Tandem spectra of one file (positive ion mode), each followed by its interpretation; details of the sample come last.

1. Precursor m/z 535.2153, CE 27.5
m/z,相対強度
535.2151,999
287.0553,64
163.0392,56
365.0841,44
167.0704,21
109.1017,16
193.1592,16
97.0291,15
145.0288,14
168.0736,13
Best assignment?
Fragments with one fitting formula: 109.1017 C8H13+, 97.0291 C5H5O2+.

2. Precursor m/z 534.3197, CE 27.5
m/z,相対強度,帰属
104.1075,999,C5H14NO+
184.0735,827,C5H15NO4P+
86.0971,504,C5H12N+
534.3193,398,precursor
125.0001,253,C2H6O4P+
60.0817,175,C3H10N+
71.0738,70,
516.3101,52,C26H47NO7P+ (H2O lost)
98.9847,37,
Which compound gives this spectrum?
Probably PC 18:2, C26H48NO8P, as [M+H]+.

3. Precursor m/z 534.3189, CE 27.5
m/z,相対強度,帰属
184.0734,999,C5H15NO4P+
86.0971,290,C5H12N+
125.0001,194,C2H6O4P+
60.0817,62,C3H10N+
516.3088,60,C26H47NO7P+ (H2O lost)
71.0737,32,
104.1074,32,
98.9846,25,
What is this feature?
Probably PC 18:2, C26H48NO8P, as [M+H]+.

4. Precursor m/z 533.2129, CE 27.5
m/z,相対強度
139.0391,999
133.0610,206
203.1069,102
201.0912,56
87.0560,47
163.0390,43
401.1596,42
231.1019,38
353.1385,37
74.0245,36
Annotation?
Fragments with one fitting formula: 139.0391 C7H7O3+. Formula candidates: C26H33N2O10+ 0.48.

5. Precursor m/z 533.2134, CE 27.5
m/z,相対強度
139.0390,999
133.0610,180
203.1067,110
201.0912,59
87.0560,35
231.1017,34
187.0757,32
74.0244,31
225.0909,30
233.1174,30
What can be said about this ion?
Fragments with one fitting formula: 139.0390 C7H7O3+. Formula candidates: C26H33N2O10+ 0.46.

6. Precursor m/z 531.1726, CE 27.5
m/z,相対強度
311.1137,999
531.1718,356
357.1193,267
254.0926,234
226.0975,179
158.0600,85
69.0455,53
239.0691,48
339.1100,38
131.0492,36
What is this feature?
Formula candidates: C24H27N4O10+ 0.46.

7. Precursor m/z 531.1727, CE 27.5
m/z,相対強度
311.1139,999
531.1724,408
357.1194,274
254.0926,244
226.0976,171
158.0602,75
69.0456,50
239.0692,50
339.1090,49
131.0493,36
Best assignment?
Formula candidates: C24H27N4O10+ 0.33.

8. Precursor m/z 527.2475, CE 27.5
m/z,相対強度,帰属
527.2465,999,precursor
483.2582,128,C23H40NaO9+ (CO2 lost)
509.2357,124,C24H38NaO10+ (H2O lost)
441.2468,62,C21H38NaO8+ (C3H2O3 lost)
465.2466,37,C23H38NaO8+ (CH2O3 lost)
279.1944,36,C15H28NaO3+
81.0706,31,C6H9+
67.0551,28,C5H7+
91.0546,24,C7H7+
93.0707,23,C7H9+
Which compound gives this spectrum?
Ion C24H40NaO11+, likely [M+Na]+ of C24H40O11; structure open.

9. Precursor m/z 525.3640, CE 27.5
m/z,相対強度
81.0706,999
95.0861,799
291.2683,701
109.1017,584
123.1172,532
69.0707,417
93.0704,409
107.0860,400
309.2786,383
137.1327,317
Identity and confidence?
Fragments with one fitting formula: 137.1327 C10H17+, 123.1172 C9H15+, 109.1017 C8H13+, 107.0860 C8H11+, 95.0861 C7H11+, 93.0704 C7H9+.

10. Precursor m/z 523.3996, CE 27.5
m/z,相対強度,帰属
267.1594,999,C15H23O4+
313.2740,965,C19H37O3+
81.0342,930,C5H5O+
505.3893,748,C31H53O5+ (H2O lost)
57.0708,460,C4H9+
193.1227,437,C12H17O2+
71.0864,324,C5H11+
81.0705,293,C6H9+
83.0862,262,C6H11+
67.0552,249,C5H7+
Identity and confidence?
Ion C31H55O6+, likely [M+H]+ of C31H54O6; structure open.

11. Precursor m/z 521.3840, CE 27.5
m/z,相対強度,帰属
227.1278,999,C12H19O4+
521.3845,963,precursor
163.1118,514,C11H15O+
95.0861,449,C7H11+
135.1170,361,C10H15+
93.0704,316,C7H9+
81.0706,290,C6H9+
67.0551,272,C5H7+
57.0708,248,C4H9+
107.0860,247,C8H11+
Identity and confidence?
Tentative composition C31H53O6+.

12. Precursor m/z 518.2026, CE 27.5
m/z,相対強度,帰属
219.1017,999,C13H15O3+
151.0391,823,C8H7O3+
123.0444,137,C7H7O2+
163.0391,128,C9H7O3+
371.1490,127,C21H23O6+ (C5H9NO4 lost)
147.0441,96,C9H7O2+
165.0548,76,C9H9O3+
97.0290,71,C5H5O2+
177.0547,66,C10H9O3+
164.0428,46,
Which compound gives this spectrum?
Tentative composition C26H32NO10+.

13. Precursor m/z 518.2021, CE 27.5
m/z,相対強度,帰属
219.1016,999,C13H15O3+
151.0390,863,C8H7O3+
123.0443,139,C7H7O2+
371.1489,105,C21H23O6+ (C5H9NO4 lost)
147.0441,93,C9H7O2+
165.0548,68,C9H9O3+
177.0549,50,C10H9O3+
163.0390,40,C9H7O3+
303.0862,39,
81.0706,35,
Annotation?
Tentative composition C26H32NO10+.

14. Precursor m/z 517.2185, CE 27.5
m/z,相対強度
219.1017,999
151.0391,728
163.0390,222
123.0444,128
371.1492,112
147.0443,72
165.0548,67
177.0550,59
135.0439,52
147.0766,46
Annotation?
Fragments with one fitting formula: 123.0444 C7H7O2+. Formula candidates: C26H33N2O9+ 0.48.

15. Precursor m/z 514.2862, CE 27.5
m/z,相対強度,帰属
285.1696,999,
81.0342,877,C5H5O+
193.1225,736,C12H17O2+
267.1592,523,C15H23O4+
95.0497,242,C6H7O+
83.0862,203,C6H11+
373.1390,194,
175.1117,133,C12H15O+
309.1702,114,
111.0807,103,C7H11O+
Best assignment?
Ion C22H44NO12+, likely [M+NH4]+ of C22H40O12; structure open.

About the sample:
Species named by the depositors: Coffea arabica
Instrument: Q Exactive
Data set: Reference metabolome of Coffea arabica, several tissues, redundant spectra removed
